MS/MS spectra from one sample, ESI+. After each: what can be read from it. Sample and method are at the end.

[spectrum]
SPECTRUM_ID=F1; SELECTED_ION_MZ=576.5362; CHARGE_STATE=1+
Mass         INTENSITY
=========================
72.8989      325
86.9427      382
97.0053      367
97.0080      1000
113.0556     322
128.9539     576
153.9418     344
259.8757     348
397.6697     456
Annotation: Reads as inorganic or metal-containing ion. Retention time: 1038 s. CE 27.5.

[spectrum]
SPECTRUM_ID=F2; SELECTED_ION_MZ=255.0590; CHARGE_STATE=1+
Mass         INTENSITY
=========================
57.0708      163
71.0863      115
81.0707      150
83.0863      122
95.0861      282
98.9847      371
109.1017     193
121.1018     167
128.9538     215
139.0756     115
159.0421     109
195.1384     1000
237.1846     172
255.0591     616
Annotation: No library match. No confident formula. The spectrum may be mixed. Retention time: 1038 s. CE 27.5.

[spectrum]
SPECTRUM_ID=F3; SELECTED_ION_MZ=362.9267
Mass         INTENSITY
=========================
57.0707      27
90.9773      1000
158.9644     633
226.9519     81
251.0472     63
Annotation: Probably not a sample metabolite as such: salt cluster ion, C5H5O10Na6+. Retention time: 1039 s. CE 27.5.

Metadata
Source: Homo sapiens
Acquired on: Thermo Q Exactive Orbitrap
Sample metadata: treatment: adipogenic differentiation cocktail; extract: ACN phase; time: day 0; method: ACN phase; reversed phase C18; positive mode; material: Adipocyte spheroids; strain: TERT-hWA
Project: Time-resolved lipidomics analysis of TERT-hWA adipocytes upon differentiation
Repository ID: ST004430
